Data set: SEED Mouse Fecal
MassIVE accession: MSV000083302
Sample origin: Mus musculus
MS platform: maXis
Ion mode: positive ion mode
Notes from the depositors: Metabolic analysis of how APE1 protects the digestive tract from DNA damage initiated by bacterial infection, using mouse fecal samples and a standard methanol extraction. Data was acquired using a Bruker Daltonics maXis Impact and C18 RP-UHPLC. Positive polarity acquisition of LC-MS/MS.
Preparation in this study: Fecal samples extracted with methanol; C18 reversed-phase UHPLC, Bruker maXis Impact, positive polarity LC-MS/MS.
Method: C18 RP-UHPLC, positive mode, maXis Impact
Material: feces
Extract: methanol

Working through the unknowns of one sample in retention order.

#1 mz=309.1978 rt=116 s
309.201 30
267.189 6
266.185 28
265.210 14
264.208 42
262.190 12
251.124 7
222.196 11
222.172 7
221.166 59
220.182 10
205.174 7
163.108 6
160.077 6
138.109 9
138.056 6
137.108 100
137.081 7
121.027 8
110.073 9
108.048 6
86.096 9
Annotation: Low-mass fragments fit 137.108 C8H13N2+, 86.096 C5H12N+. Formula: undetermined. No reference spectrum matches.

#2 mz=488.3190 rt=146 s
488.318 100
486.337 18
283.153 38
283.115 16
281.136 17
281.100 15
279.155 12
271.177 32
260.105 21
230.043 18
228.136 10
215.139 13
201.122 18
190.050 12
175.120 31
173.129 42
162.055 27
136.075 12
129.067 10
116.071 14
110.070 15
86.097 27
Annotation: Low-mass fragments fit 116.071 C5H10NO2+, 86.097 C5H12N+. Possible markers: 86.097 (leucine or isoleucine immonium). Formula: undetermined. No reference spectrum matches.

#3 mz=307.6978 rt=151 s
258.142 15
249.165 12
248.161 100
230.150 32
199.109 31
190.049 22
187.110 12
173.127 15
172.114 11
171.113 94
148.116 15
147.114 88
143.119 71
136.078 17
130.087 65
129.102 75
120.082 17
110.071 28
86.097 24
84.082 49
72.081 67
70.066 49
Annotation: Low-mass fragments fit 84.082 C5H10N+, 72.081 C4H10N+, 70.066 C4H8N+. Possible markers: 84.082 (lysine or pipecolate immonium), 70.066 (proline immonium). Formula: undetermined. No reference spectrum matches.

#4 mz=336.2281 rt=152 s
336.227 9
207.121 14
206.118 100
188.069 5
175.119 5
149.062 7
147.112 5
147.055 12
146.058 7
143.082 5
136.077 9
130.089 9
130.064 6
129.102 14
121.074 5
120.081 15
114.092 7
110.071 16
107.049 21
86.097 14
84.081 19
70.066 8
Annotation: Assigned ions: 206.118 C12H16NO2+, 120.081 C8H10N+, 110.071 C5H8N3+, 107.049 C7H7O+, 86.097 C5H12N+, 84.081 C5H10N+. Likely formula C18H29N3O3 ([M+H]+, ion C18H30N3O3+).
Possible structures for C18H29N3O3 [M+H]+ (probability): CC(=O)NCCCCNCCCNC(=O)CCc1ccc(O)cc1 (in silico): 15% | CC(=O)NCCCNCCCCNC(=O)CCc1ccc(O)cc1 (in silico): 3% | none of these: 82%

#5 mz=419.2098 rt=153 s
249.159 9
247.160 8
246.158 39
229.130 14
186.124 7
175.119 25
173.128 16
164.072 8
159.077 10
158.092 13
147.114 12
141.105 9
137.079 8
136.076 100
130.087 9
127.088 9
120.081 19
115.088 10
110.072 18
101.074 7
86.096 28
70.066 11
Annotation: Low-mass fragments fit 120.081 C8H10N+, 86.096 C5H12N+, 70.066 C4H8N+. Possible markers: 120.081 (phenylalanine immonium), 86.096 (leucine or isoleucine immonium). Formula: undetermined. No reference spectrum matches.

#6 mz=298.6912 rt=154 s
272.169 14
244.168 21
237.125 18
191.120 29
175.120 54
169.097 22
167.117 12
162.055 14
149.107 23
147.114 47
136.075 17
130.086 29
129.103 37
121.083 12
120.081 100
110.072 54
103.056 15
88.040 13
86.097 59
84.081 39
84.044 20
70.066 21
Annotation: Low-mass fragments fit 86.097 C5H12N+, 84.081 C5H10N+, 70.066 C4H8N+. Possible markers: 86.097 (leucine or isoleucine immonium), 84.081 (lysine or pipecolate immonium), 70.066 (proline immonium). Formula: undetermined. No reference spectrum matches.

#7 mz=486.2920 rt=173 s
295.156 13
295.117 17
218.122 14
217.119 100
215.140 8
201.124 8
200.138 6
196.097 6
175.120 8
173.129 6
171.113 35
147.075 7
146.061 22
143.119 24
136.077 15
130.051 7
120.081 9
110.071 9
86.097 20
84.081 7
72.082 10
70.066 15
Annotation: Ion formula probably C22H40N5O7+. This scan alone may not settle the call.

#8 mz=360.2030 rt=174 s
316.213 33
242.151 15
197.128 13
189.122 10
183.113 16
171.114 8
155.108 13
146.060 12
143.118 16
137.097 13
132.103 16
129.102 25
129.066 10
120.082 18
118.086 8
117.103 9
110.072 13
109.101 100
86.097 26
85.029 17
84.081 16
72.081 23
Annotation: Mass differences fit CO2 to 316.213. Low-mass fragments fit 120.082 C8H10N+, 86.097 C5H12N+, 72.081 C4H10N+. Possible markers: 120.082 (phenylalanine immonium), 86.097 (leucine or isoleucine immonium). Ranked ion formulas (unconfirmed): C18H26N5O3+, score 0.18. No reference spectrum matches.
